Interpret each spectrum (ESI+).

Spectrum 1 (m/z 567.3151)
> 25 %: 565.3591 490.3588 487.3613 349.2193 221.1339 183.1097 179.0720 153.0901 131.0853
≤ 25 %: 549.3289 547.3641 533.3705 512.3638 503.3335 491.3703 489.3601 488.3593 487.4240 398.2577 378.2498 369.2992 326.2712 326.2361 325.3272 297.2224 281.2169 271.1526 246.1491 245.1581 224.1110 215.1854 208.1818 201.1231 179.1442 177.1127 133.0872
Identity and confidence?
Best ion formula, uncertain: C25H52NaO10S+. This spectrum alone may not be enough to confirm it. RT = 6.5 min

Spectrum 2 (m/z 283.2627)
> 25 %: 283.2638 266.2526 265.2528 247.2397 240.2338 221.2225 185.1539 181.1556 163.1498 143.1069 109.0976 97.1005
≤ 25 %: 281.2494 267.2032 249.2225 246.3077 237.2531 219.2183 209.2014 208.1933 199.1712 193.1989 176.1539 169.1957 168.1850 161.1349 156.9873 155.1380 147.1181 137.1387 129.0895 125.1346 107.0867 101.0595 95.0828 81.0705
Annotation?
Composition C18H35O2+; not identified further. RT = 6.5 min

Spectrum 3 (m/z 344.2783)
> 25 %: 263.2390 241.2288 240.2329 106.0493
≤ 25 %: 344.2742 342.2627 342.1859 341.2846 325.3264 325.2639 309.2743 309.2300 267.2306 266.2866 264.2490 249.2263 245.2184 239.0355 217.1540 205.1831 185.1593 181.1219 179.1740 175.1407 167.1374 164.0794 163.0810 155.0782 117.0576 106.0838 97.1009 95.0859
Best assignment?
Best ion formula, uncertain: C19H38NO4+. RT = 6.5 min

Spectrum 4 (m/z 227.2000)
> 25 %: 227.2001 [precursor] 209.1894 [C14H25O+ (H2O lost)] 191.1793 [C14H23+ (2 H2O lost)]
≤ 25 %: 211.1927 210.1924 192.1840 171.1340 157.1223 [C9H17O2+ (C5H10 lost)] 153.1252 149.1309 143.1431 143.1068 [C8H15O2+ (C6H12 lost)] 139.1109 [C9H15O+ (C5H12O lost)] 137.1301 135.1177 129.0904 [C7H13O2+ (C7H14 lost)] 127.1123 [C8H15O+] 125.1318 125.0945 121.1013 [C9H13+] 115.0731 111.1167 111.0799 [C7H11O+] 110.1026 109.1013 [C8H13+] 107.0863 101.0602 [C5H9O2+] 97.1022 [C7H13+] 97.0639 [C6H9O+] 95.0857 [C7H11+] 85.0992 81.0690
Best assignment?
[M+H]+ of C14H26O2; a weak lead is delta-Tetradecalactone, CCCCCCCCCC1CCCC(=O)O1 or something close to it. RT = 6.5 min.
Ranked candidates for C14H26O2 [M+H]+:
delta-Tetradecalactone, CCCCCCCCCC1CCCC(=O)O1 0.36
gamma-Tetradecalactone, CCCCCCCCCCC1CCC(=O)O1 0.07
8-heptyloxocan-2-one, CCCCCCCC1CCCCCC(=O)O1 0.04
other 0.53

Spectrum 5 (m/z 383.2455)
> 25 %: 303.2870 [C18H39O3+ (SO3 lost)] 107.0701 [C4H11O3+]
≤ 25 %: 383.2493 [precursor] 304.2921 187.0265 [C4H11O6S+] 108.0738 89.0596
Best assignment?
[M+H]+ of C18H38O6S; probably 2-(2-tetradecoxyethoxy)ethyl hydrogen sulfate, CCCCCCCCCCCCCCOCCOCCOS(=O)(=O)O or a near isomer. Likely class: Organic sulfuric acids and derivatives. RT = 6.5 min.
Ranked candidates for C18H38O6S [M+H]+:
2-(2-tetradecoxyethoxy)ethyl hydrogen sulfate, CCCCCCCCCCCCCCOCCOCCOS(=O)(=O)O 0.75
other 0.25

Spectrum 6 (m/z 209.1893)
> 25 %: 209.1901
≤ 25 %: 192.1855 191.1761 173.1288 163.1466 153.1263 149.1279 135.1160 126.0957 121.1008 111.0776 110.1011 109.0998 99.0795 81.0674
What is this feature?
Composition C14H25O+; not identified further. A better scan would help confirm this. RT = 6.6 min

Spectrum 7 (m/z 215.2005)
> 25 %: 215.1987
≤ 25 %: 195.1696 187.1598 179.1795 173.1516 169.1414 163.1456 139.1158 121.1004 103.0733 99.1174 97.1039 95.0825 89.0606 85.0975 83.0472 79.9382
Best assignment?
C13H27O2+; most likely C13H26O2 as [M+H]+. No structure assigned. RT = 6.6 min

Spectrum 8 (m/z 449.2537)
> 25 %: 369.2988 [C20H42NaO4+ (SO3 lost)]
≤ 25 %: 449.2561 [precursor] 371.3034 370.3023
Identity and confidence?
[M+Na]+ of C20H42O7S; probably 2-[2-(2-tetradecoxyethoxy)ethoxy]ethyl hydrogen sulfate, CCCCCCCCCCCCCCOCCOCCOCCOS(=O)(=O)O or a near isomer. Likely class: Organic sulfuric acids and derivatives. RT = 6.6 min.
Ranked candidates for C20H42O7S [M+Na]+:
2-[2-(2-tetradecoxyethoxy)ethoxy]ethyl hydrogen sulfate, CCCCCCCCCCCCCCOCCOCCOCCOS(=O)(=O)O 0.79
other 0.21

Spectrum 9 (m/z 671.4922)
> 25 %: 671.4924 [precursor] 177.1137 133.0850 [C6H13O3+]
≤ 25 %: 627.4661 [C32H67O11+ (C2H4O lost)] 589.4313 [C32H61O9+ (C2H10O3 lost)] 539.4208 504.2927 503.2999 485.2944 [C22H45O11+] 449.2640 447.3035 371.2278 [C16H35O9+] 353.2262 345.3029 327.1954 [C21H27O3+] 310.2024 309.1895 [C14H29O7+] 302.2715 301.2715 [C18H37O3+] 266.1623 265.1636 [C12H25O6+] 257.2462 [C16H33O2+] 239.1466 [C10H23O6+] 237.1407 221.1464 214.2185 213.2156 196.0978 178.1126 175.0963 [C8H15O4+] 161.1180 [C8H17O3+] 117.0896 [C6H13O2+] 91.0734 89.0592 [C4H9O2+] 87.0429 [C4H7O2+] 83.0852 [C6H11+]
What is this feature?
C34H71O12+; most likely C34H70O12 as [M+H]+. No structure assigned. RT = 6.6 min.
Ranked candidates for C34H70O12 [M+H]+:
CCCCCCCCCCCCOCCOCCOCCOCCOCCOCCOCCOCCOCCOCCOCCO 0.38
other 0.62

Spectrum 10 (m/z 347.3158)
> 25 %: 347.3178 [precursor] 151.0962 [C6H15O4+] 89.0597
≤ 25 %: 345.3133 345.2393 326.1770 301.2212 289.0781 285.2777 [C18H37O2+ (C2H6O2 lost)] 197.2247 [C14H29+] 187.1467 174.1352 165.1294 155.1876 152.0994 139.1542 134.0933 133.0869 131.0808 119.0855 111.1197 107.0701 106.0849 97.0982 95.0887 88.0752 85.0996
Best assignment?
[M+H]+ of C20H42O4; a weak lead is 2-[2-(2-tetradecoxyethoxy)ethoxy]ethanol, CCCCCCCCCCCCCCOCCOCCOCCO or something close to it. RT = 6.6 min.
Ranked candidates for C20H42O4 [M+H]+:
2-[2-(2-tetradecoxyethoxy)ethoxy]ethanol, CCCCCCCCCCCCCCOCCOCCOCCO 0.41
other 0.59

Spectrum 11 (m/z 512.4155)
> 25 %: 512.4148 495.3875 [C26H55O8+ (NH3 lost)]
≤ 25 %: 510.4103 509.4065 497.3969 496.3910 471.2330 453.3617 452.3661 451.3593 [C24H51O7+ (C2H7NO lost)] 435.3623 430.3086 429.2914 397.2755 370.2975 369.2879 329.2218 328.2059 327.1992 [C14H31O8+] 302.2710 301.2720 283.1728 265.1680 258.2625 257.2427 239.1486 [C10H23O6+] 222.1411 221.1380 [C10H21O5+] 213.2188 195.1212 178.1155 177.1105 [C8H17O4+] 169.1983 133.0848 [C6H13O3+] 117.0953 89.0637
What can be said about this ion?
[M+NH4]+ of C26H54O8; a weak lead is Dodecylheptaglycol, CCCCCCCCCCCCOCCOCCOCCOCCOCCOCCOCCO or something close to it. RT = 6.7 min.
Ranked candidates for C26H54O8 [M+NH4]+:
Dodecylheptaglycol, CCCCCCCCCCCCOCCOCCOCCOCCOCCOCCOCCO 0.42
other 0.58

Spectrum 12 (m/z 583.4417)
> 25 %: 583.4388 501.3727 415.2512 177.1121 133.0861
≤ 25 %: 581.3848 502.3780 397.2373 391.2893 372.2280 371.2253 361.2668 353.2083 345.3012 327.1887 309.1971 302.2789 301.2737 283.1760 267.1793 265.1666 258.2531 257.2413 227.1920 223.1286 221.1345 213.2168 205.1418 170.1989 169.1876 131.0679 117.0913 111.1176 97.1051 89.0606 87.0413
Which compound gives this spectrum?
Composition C30H63O10+; not identified further. A better scan would help confirm this. RT = 6.7 min

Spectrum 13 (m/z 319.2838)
> 25 %: 319.2833 [precursor] 151.0959 [C6H15O4+] 133.0858 89.0592
≤ 25 %: 299.2546 257.2481 213.2197 169.1944 [C12H25+] 152.0981 111.1184 107.0699 99.1142 85.0998
What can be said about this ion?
C18H39O4+; most likely C18H38O4 as [M+H]+. No structure assigned. Likely class: Organooxygen compounds. RT = 6.7 min.
Ranked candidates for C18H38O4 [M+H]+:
Triethylene Glycol Monododecyl Ether, CCCCCCCCCCCCOCCOCCOCCO 0.30
other 0.70

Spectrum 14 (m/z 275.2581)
> 25 %: 107.0698 [C4H11O3+]
≤ 25 %: 275.2579 [precursor] 169.1951 135.0823 113.1323 99.1180 89.0589 85.1022 [C6H13+]
Identity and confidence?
[M+H]+ of C16H34O3; probably 2-(2-dodecoxyethoxy)ethanol, CCCCCCCCCCCCOCCOCCO or a near isomer. RT = 6.7 min.
Ranked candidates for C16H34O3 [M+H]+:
2-(2-dodecoxyethoxy)ethanol, CCCCCCCCCCCCOCCOCCO 0.80
other 0.20

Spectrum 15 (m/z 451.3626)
> 25 %: 451.3631 [precursor] 283.1766 [C12H27O7+] 177.1147 133.0840
≤ 25 %: 449.2534 445.1629 407.3236 389.2925 370.2687 369.2960 363.3099 [C20H43O5+ (C4H8O2 lost)] 335.2998 319.2661 301.2702 298.2459 285.1838 284.1822 258.2496 257.2516 253.2113 221.1457 220.0791 213.2138 195.1231 [C8H19O5+] 187.1534 177.0925 169.1961 [C12H25+] 165.1297 153.0907 [C9H13O2+] 141.1297 114.1337 113.1321 [C8H17+] 101.0555 89.0608 86.1038 85.1001 [C6H13+]
What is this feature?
C24H51O7+; most likely C24H50O7 as [M+H]+. No structure assigned. RT = 6.7 min.
Ranked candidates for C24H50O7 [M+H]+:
Hexaethylene glycol monododecyl ether, CCCCCCCCCCCCOCCOCCOCCOCCOCCOCCO 0.30
CCCCCCCCOCCOCCOCCOCCOCCOCCCCCCO 0.07
CCCCCCCCOCCOCCOCCOCCOCCOCCOCCCC 0.05
CCCCCCOCCOCCOCCOCCOCCOCCOCCCCCC 0.05
CCCCCCCC(CCCC)OCCOCCOCCOCCOCCOCCO 0.03
other 0.50

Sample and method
Species: Homo sapiens
Acquired on: maXis
Preparation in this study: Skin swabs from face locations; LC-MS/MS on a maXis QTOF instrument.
Treatment: Colgate facial cleanser
Material: facial skin swab
Time: day 14, 24 hours after use
Study: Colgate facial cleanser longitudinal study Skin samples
